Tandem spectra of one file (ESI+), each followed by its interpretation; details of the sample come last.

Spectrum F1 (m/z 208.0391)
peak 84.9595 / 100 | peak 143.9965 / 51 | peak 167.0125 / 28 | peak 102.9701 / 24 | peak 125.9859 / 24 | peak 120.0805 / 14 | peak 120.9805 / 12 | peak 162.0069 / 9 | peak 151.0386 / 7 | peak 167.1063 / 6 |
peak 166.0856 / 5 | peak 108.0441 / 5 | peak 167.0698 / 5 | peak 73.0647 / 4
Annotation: Likely calcium adduct ion: CaC7H10N3O2+. This scan alone may not settle the call. Estimated probability 0.79. Eluted at 7.0 min.

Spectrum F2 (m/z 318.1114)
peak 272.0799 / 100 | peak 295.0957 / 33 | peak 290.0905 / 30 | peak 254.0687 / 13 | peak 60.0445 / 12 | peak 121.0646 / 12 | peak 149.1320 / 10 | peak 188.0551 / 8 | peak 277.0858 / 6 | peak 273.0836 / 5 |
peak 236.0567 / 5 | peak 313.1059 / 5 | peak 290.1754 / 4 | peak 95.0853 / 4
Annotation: Low-mass fragments fit 149.1320 C11H17+, 121.0646 C8H9O+, 60.0445 C2H6NO+. Formula: undetermined. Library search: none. Eluted at 7.0 min.

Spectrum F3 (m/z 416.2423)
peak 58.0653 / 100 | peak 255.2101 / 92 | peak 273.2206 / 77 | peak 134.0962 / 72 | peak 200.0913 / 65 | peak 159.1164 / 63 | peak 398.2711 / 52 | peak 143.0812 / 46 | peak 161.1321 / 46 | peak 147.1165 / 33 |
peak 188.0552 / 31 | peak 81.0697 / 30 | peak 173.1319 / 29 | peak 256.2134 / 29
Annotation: Ion C24H34NO5+, likely [M+H]+ of C24H33NO5; structure open. Estimated probability 0.80. Eluted at 7.0 min.
Peak formulas, by exact mass: 58.0653 C3H8N+; 81.0697 C6H9+; 134.0962 C9H12N+; 147.1165 C11H15+; 159.1164 C12H15+; 161.1321 C12H17+; 173.1319 C13H17+; 188.0552 C7H10NO5+; 200.0913 C9H14NO4+; 255.2101 C19H27+ loss of C5H7NO5; 273.2206 C19H29O+ loss of C5H5NO4

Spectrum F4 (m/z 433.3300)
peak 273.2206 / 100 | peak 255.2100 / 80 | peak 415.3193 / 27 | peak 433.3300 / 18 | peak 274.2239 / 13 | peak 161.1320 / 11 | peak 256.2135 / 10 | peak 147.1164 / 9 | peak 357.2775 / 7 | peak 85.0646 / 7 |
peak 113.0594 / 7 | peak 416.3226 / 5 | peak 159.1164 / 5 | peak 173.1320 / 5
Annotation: [M+H]+ of C27H44O4; a weak lead is Barbourgenin, CC1C2C(CC3C4CCC5CC(O)CCC5(C)C4CCC32C)OC12CCC(CO)CO2 or something close to it. Estimated probability 0.50. Eluted at 7.0 min.
Peak formulas, by exact mass: 85.0646 C5H9O+; 113.0594 C6H9O2+; 147.1164 C11H15+; 159.1164 C12H15+; 161.1320 C12H17+; 173.1320 C13H17+; 255.2100 C19H27+ loss of C8H18O4; 273.2206 C19H29O+ loss of C8H16O3; 357.2775 C24H37O2+ loss of C3H8O2; 415.3193 C27H43O3+ loss of H2O; 433.3300 C27H45O4+ precursor

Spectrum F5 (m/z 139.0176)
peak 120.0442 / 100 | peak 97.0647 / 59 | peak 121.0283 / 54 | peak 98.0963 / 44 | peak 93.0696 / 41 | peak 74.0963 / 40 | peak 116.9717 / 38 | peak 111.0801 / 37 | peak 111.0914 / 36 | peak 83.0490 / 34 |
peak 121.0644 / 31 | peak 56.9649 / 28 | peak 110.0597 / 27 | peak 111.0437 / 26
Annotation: Formula: undetermined. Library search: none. Eluted at 7.1 min.

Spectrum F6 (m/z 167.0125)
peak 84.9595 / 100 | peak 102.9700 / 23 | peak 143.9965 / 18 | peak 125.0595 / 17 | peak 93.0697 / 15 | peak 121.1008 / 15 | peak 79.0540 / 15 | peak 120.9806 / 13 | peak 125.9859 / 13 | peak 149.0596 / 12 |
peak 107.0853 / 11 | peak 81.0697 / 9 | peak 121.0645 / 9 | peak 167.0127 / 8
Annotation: Tentative composition C11H3O2+. Possibly formed in the source. Eluted at 7.1 min.

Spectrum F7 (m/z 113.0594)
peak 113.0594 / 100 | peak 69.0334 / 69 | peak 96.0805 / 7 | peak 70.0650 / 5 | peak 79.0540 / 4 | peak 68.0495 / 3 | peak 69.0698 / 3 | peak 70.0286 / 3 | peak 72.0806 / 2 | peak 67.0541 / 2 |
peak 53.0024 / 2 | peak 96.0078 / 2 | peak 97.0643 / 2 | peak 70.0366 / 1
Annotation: Tentatively (Hydroxyethyl)methacrylate, C=C(C)C(=O)OCCO (C6H10O3, [M+H-H2O]+). Estimated probability 0.67. Eluted at 7.2 min.
Peak formulas, by exact mass: 69.0334 C4H5O+ loss of C2H4O; 69.0698 C5H9+ loss of CO2; 113.0594 C6H9O2+ precursor
Structure candidates for C6H10O3 [M+H-H2O]+, most likely first: (Hydroxyethyl)methacrylate, C=C(C)C(=O)OCCO: 0.67; none of these: 0.33

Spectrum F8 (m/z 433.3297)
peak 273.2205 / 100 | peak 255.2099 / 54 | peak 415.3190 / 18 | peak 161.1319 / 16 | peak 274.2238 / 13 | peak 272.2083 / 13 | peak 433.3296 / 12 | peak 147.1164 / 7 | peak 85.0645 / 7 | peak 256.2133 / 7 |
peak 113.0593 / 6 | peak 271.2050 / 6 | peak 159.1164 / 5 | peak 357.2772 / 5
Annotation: [M+H]+ of C27H44O4; a weak lead is Barbourgenin, CC1C2C(CC3C4CCC5CC(O)CCC5(C)C4CCC32C)OC12CCC(CO)CO2 or something close to it. Estimated probability 0.50. Eluted at 7.2 min.
Peak formulas, by exact mass: 85.0645 C5H9O+; 113.0593 C6H9O2+; 147.1164 C11H15+; 159.1164 C12H15+; 161.1319 C12H17+; 255.2099 C19H27+ loss of C8H18O4; 271.2050 C19H27O+ loss of C8H18O3; 273.2205 C19H29O+ loss of C8H16O3; 357.2772 C24H37O2+ loss of C3H8O2; 415.3190 C27H43O3+ loss of H2O; 433.3296 C27H45O4+ precursor

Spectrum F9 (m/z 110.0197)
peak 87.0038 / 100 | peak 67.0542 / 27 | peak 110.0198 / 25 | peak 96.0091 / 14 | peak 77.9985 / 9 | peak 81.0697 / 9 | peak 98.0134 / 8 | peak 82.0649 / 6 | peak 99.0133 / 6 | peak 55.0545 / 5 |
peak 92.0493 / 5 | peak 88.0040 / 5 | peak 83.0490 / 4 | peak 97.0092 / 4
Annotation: Likely magnesium adduct ion: MgC2H4N3O+. This scan alone may not settle the call. Estimated probability 0.89. Eluted at 7.3 min.

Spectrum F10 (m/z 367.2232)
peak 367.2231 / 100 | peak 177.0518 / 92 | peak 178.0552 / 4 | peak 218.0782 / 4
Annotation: Tentative composition C22H32NaO3+. Estimated probability 0.81. Eluted at 7.4 min.
Peak formulas, by exact mass: 177.0518 C8H10NaO3+ loss of C14H22; 367.2231 C22H32NaO3+ precursor
Structure candidates for C22H32O3 [M+Na]+, most likely first: Tricycloalternarene 4a, COC1CCC(=O)C2=C1OC1(C)CC=C(C(C)CCC=C(C)C)C1C2: 0.19; Tricycloalternarene 4b, COC1CCC2=C(CC3C(C(C)CCC=C(C)C)=CCC3(C)O2)C1=O: 0.16; none of these: 0.65

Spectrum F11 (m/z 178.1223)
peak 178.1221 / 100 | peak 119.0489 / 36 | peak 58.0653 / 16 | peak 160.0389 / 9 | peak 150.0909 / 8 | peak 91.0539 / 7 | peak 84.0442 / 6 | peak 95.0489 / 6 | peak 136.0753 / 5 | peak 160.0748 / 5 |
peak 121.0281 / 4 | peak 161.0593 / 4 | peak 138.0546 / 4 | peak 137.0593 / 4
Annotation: Ion C11H16NO+, likely [M+H]+ of C11H15NO; structure open. Estimated probability 0.87. Eluted at 7.4 min.
Peak formulas, by exact mass: 58.0653 C3H8N+ loss of C8H8O; 84.0442 C4H6NO+ loss of C7H10; 91.0539 C7H7+ loss of C4H9NO; 95.0489 C6H7O+ loss of C5H9N; 119.0489 C8H7O+ loss of C3H9N; 136.0753 C8H10NO+ loss of C3H6; 150.0909 C9H12NO+ loss of C2H4; 178.1221 C11H16NO+ precursor

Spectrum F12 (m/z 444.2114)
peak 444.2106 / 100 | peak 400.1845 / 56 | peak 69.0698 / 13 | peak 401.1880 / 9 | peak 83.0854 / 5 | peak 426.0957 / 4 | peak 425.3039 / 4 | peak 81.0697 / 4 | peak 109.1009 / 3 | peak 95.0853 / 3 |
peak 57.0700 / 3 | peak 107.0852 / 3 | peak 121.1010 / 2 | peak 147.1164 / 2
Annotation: Low-mass fragments fit 109.1009 C8H13+, 95.0853 C7H11+, 83.0854 C6H11+, 81.0697 C6H9+, 69.0698 C5H9+. Tentative formulas, best first: C23H30N3O6+ (score 0.38, explains 74%). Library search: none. Eluted at 7.5 min.

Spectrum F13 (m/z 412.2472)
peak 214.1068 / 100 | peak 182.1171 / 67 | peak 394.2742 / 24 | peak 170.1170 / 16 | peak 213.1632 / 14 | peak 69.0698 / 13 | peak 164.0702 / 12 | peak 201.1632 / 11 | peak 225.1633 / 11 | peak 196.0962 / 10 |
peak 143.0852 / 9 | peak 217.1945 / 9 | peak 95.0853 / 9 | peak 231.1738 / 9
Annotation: Tentative composition C25H34NO4+. Estimated probability 0.86. Eluted at 7.6 min.
Peak formulas, by exact mass: 69.0698 C5H9+; 95.0853 C7H11+; 143.0852 C11H11+; 164.0702 C9H10NO2+; 170.1170 C9H16NO2+; 182.1171 C10H16NO2+; 196.0962 C10H14NO3+; 201.1632 C15H21+; 213.1632 C16H21+ loss of C9H13NO4; 214.1068 C10H16NO4+ loss of C15H18; 217.1945 C16H25+ loss of C9H9NO4; 225.1633 C17H21+ loss of C8H13NO4; 231.1738 C16H23O+ loss of C9H11NO3

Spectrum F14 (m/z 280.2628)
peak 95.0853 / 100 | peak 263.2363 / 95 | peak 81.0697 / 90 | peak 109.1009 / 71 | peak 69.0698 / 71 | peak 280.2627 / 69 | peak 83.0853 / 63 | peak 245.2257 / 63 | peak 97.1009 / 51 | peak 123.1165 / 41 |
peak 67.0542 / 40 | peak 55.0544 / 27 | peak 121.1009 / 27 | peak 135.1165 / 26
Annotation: Tentatively the lipid FA 18:2 amide (C18H33NO, [M+H]+). Estimated probability 0.66. Eluted at 7.6 min.
Peak formulas, by exact mass: 55.0544 C4H7+; 67.0542 C5H7+; 69.0698 C5H9+; 81.0697 C6H9+ loss of C12H25NO; 83.0853 C6H11+ loss of C12H23NO; 95.0853 C7H11+ loss of C11H23NO; 97.1009 C7H13+ loss of C11H21NO; 109.1009 C8H13+ loss of C10H21NO; 121.1009 C9H13+ loss of C9H21NO; 123.1165 C9H15+ loss of C9H19NO; 135.1165 C10H15+ loss of C8H19NO; 245.2257 C18H29+ loss of H2O + NH3; 263.2363 C18H31O+ loss of NH3; 280.2627 C18H34NO+ precursor

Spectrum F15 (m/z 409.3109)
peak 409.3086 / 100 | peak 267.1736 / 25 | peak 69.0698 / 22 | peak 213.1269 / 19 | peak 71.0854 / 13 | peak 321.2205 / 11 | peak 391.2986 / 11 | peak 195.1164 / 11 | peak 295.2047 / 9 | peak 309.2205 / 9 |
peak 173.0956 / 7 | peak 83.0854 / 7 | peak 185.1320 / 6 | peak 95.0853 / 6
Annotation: Low-mass fragments fit 95.0853 C7H11+, 83.0854 C6H11+, 71.0854 C5H11+, 69.0698 C5H9+. Formula: undetermined. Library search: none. Eluted at 7.7 min.

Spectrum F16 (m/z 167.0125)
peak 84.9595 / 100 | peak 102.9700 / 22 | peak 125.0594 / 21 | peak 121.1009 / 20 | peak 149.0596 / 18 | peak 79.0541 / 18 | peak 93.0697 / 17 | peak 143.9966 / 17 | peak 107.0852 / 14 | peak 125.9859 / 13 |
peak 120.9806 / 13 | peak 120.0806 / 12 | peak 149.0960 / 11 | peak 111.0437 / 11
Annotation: Formula: undetermined. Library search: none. Eluted at 7.7 min.

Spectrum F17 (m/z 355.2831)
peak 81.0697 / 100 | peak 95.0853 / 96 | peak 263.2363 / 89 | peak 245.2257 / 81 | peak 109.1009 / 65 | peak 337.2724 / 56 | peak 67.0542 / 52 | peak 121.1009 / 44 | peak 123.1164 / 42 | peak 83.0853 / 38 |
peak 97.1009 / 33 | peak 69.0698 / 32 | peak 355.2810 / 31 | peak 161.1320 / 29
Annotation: Ion C21H39O4+, likely [M+H]+ of C21H38O4; structure open. Estimated probability 0.97. Eluted at 7.7 min.
Peak formulas, by exact mass: 67.0542 C5H7+; 69.0698 C5H9+; 81.0697 C6H9+; 83.0853 C6H11+; 95.0853 C7H11+; 97.1009 C7H13+; 109.1009 C8H13+; 121.1009 C9H13+; 123.1164 C9H15+; 161.1320 C12H17+ loss of C9H22O4; 245.2257 C18H29+ loss of C3H10O4; 263.2363 C18H31O+ loss of C3H8O3; 337.2724 C21H37O3+ loss of H2O; 355.2810 C21H39O4+ precursor

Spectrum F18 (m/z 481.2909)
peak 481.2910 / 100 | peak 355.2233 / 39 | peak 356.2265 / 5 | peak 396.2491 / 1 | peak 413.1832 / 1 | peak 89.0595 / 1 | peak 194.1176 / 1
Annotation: Ion C28H42NaO5+, likely [M+Na]+ of C28H42O5; structure open. Estimated probability 0.84. Eluted at 7.7 min.
Peak formulas, by exact mass: 355.2233 C21H32NaO3+ loss of C7H10O2; 481.2910 C28H42NaO5+ precursor
Structure candidates for C28H42O5 [M+Na]+, most likely first: Chaxine B, CC(C)C(C)C=CC(C)C1CCC2C(=CC(=O)OC3(C)CCC(O)CC3=O)C(=O)CCC21C: 0.30; CC(C)C(C)C=CC(C)C1CCC2C(=CC(=O)OC3CCC(C)(O)C(=O)C3)C(=O)CCC21C: 0.05; none of these: 0.65

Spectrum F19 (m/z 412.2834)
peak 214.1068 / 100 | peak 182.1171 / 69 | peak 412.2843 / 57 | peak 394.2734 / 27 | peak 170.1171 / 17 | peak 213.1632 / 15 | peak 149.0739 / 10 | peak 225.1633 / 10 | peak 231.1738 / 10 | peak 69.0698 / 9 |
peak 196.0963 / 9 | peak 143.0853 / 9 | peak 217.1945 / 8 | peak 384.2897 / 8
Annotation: Ion formula C26H38NO3+; adduct and structure open. Likely class: Prenol lipids. Estimated probability 0.99. Eluted at 7.8 min.
Peak formulas, by exact mass: 69.0698 C5H9+; 143.0853 C11H11+; 170.1171 C9H16NO2+; 182.1171 C10H16NO2+; 196.0963 C10H14NO3+; 213.1632 C16H21+ loss of C10H17NO3; 217.1945 C16H25+ loss of C10H13NO3; 225.1633 C17H21+ loss of C9H17NO3; 231.1738 C16H23O+ loss of C10H15NO2; 384.2897 C25H38NO2+ loss of CO; 394.2734 C26H36NO2+ loss of H2O; 412.2843 C26H38NO3+ precursor

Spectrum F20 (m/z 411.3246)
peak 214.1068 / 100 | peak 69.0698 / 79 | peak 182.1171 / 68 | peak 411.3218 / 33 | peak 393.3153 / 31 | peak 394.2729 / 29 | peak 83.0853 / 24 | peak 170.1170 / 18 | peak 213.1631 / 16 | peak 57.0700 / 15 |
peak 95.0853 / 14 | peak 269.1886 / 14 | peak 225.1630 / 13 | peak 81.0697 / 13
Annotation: Ion formula C28H43O2+; adduct and structure open. This scan alone may not settle the call. Estimated probability 0.92. Eluted at 7.9 min.
Peak formulas, by exact mass: 57.0700 C4H9+; 69.0698 C5H9+; 81.0697 C6H9+; 83.0853 C6H11+; 95.0853 C7H11+; 213.1631 C16H21+ loss of C12H22O2; 225.1630 C17H21+ loss of C11H22O2; 269.1886 C19H25O+ loss of C9H18O; 393.3153 C28H41O+ loss of H2O; 411.3218 C28H43O2+ precursor

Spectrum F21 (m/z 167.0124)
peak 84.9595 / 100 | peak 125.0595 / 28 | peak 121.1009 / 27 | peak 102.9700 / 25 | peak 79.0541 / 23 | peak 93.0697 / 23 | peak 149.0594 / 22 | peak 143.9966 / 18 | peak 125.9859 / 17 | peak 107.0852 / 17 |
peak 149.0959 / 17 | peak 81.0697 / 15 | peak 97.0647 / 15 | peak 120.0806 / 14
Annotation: Formula: undetermined. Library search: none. Eluted at 7.9 min.

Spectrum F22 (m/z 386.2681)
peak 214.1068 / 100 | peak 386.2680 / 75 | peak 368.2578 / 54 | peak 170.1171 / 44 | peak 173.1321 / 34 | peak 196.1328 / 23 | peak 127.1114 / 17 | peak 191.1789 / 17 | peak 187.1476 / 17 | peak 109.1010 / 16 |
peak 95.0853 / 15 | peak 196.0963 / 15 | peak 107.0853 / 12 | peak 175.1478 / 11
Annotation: Ion C24H36NO3+, likely [M+H]+ of C24H35NO3; structure open. Estimated probability 0.80. Eluted at 7.9 min.
Peak formulas, by exact mass: 95.0853 C7H11+; 107.0853 C8H11+; 109.1010 C8H13+; 127.1114 C8H15O+; 170.1171 C9H16NO2+; 173.1321 C13H17+; 175.1478 C13H19+; 187.1476 C14H19+ loss of C10H17NO3; 191.1789 C14H23+ loss of C10H13NO3; 196.0963 C10H14NO3+ loss of C14H22; 196.1328 C11H18NO2+ loss of C13H18O; 368.2578 C24H34NO2+ loss of H2O; 386.2680 C24H36NO3+ precursor

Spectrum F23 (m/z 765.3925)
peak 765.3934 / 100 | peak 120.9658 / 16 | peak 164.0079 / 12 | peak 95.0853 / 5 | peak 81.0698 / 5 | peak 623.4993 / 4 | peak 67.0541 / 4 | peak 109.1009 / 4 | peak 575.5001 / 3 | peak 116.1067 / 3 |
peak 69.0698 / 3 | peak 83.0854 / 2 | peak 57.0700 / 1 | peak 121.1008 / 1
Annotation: Tentative composition C38H53N8O9+. The call may need more than this one scan. Estimated probability 0.59. Eluted at 7.9 min.
Peak formulas, by exact mass: 57.0700 C4H9+; 67.0541 C5H7+; 69.0698 C5H9+; 81.0698 C6H9+; 83.0854 C6H11+; 95.0853 C7H11+; 109.1009 C8H13+; 116.1067 C6H14NO+; 121.1008 C9H13+; 765.3934 C38H53N8O9+ precursor

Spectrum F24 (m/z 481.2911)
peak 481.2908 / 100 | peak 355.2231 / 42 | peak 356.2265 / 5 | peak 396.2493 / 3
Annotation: Ion C28H42NaO5+, likely [M+Na]+ of C28H42O5; structure open. Estimated probability 0.84. Eluted at 7.9 min.
Peak formulas, by exact mass: 355.2231 C21H32NaO3+ loss of C7H10O2; 481.2908 C28H42NaO5+ precursor
Structure candidates for C28H42O5 [M+Na]+, most likely first: Chaxine B, CC(C)C(C)C=CC(C)C1CCC2C(=CC(=O)OC3(C)CCC(O)CC3=O)C(=O)CCC21C: 0.30; CC(C)C(C)C=CC(C)C1CCC2C(=CC(=O)OC3CCC(C)(O)C(=O)C3)C(=O)CCC21C: 0.05; none of these: 0.65

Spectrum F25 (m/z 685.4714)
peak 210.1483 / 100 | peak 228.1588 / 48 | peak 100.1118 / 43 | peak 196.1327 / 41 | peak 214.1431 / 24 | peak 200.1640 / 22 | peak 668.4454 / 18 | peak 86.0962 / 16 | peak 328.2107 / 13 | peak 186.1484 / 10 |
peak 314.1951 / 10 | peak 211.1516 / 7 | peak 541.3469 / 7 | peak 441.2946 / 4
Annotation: Ion C35H65N4O9+, likely [M+NH4]+ of C35H61N3O9; structure open. Estimated probability 1.00. Eluted at 8.0 min.
Peak formulas, by exact mass: 86.0962 C5H12N+; 100.1118 C6H14N+; 186.1484 C10H20NO2+; 196.1327 C11H18NO2+; 200.1640 C11H22NO2+; 210.1483 C12H20NO2+; 214.1431 C11H20NO3+; 228.1588 C12H22NO3+; 314.1951 C16H28NO5+; 328.2107 C17H30NO5+; 441.2946 C23H41N2O6+; 541.3469 C28H49N2O8+ loss of C7H16N2O; 668.4454 C35H62N3O9+ loss of NH3
Structure candidates for C35H61N3O9 [M+NH4]+, most likely first: Enniatin A1, CCC(C)C1C(=O)OC(C(C)C)C(=O)N(C)C(C(C)CC)C(=O)OC(C(C)C)C(=O)N(C)C(C(C)C)C(=O)OC(C(C)C)C(=O)N1C: 0.10; CCC(C)C1C(=O)OC(C(C)C)C(=O)N(C)C(CC(C)C)C(=O)OC(C(C)C)C(=O)N(C)C(C(C)C)C(=O)OC(C(C)C)C(=O)N1C: 0.03; none of these: 0.87

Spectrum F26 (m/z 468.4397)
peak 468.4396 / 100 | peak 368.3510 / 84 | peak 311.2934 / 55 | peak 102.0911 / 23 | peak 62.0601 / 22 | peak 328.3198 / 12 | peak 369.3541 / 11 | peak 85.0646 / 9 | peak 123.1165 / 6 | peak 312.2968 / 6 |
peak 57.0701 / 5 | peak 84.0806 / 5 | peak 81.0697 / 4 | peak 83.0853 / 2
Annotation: Likely CCCCCCCCCCCCCCCCCC(=O)OCCN1C(C)(C)CC(O)CC1(C)C or a close isomer (C29H57NO3, [M+H]+). Estimated probability 0.71. Eluted at 8.0 min.
Peak formulas, by exact mass: 57.0701 C4H9+; 62.0601 C2H8NO+; 81.0697 C6H9+; 84.0806 C5H10N+; 85.0646 C5H9O+; 102.0911 C5H12NO+; 123.1165 C9H15+; 311.2934 C20H39O2+ loss of C9H19NO; 328.3198 C20H42NO2+ loss of C9H16O; 368.3510 C23H46NO2+ loss of C6H12O; 468.4396 C29H58NO3+ precursor
Structure candidates for C29H57NO3 [M+H]+, most likely first: CCCCCCCCCCCCCCCCCC(=O)OCCN1C(C)(C)CC(O)CC1(C)C: 0.71; none of these: 0.29

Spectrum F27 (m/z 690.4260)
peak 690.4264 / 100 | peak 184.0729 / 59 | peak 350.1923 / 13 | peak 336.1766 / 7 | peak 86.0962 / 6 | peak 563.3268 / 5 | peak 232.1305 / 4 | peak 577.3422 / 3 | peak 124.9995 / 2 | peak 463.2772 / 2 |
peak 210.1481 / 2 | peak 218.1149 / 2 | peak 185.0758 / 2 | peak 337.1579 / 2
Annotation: Tentative formulas, best first: C35H61N3NaO9+ (score 0.66, explains 93%). Top candidate: [M+Na]+ of C35H61N3O9. Under C35H61N3NaO9+: fragment formulas: 563.3268 C28H48N2NaO8+, 232.1305 C12H19NNaO2+, 184.0729 C10H11NNaO+, 86.0962 C5H12N+. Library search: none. Eluted at 8.0 min.

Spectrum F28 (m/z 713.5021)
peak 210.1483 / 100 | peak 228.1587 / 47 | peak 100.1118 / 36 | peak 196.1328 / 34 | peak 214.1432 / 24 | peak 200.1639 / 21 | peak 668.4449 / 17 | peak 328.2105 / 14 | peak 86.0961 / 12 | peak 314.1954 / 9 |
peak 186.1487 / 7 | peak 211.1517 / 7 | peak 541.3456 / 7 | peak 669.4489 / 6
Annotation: Losses from the precursor: C2H7N to 668.4449. Low-mass fragments fit 100.1118 C6H14N+, 86.0961 C5H12N+. Tentative formulas, best first: C37H69N4O9+ (score 0.19, explains 91%). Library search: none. Eluted at 8.0 min.

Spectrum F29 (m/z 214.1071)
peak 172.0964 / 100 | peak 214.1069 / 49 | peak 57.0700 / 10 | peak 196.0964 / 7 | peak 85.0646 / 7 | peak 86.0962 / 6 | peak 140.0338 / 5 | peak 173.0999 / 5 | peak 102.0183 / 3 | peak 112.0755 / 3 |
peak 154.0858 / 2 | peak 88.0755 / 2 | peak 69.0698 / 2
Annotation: Ion C10H16NO4+, likely [M+H]+ of C10H15NO4; structure open. Estimated probability 0.72. Eluted at 8.0 min.
Peak formulas, by exact mass: 57.0700 C4H9+ loss of C6H7NO4; 85.0646 C5H9O+ loss of C5H7NO3; 86.0962 C5H12N+ loss of C5H4O4; 140.0338 C6H6NO3+ loss of C4H10O; 172.0964 C8H14NO3+ loss of C2H2O; 196.0964 C10H14NO3+ loss of H2O; 214.1069 C10H16NO4+ precursor

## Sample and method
Organism: Alternaria
Acquired on: Q Exactive
Study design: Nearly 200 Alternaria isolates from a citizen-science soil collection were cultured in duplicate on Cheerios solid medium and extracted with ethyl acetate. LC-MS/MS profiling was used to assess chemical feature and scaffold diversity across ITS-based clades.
Extract: ethyl acetate
Material: fungal culture extract
Method: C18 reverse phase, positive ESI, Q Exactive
Time: 3 weeks
Data set: Chemical and Genetic Fungal Diversity
Accession: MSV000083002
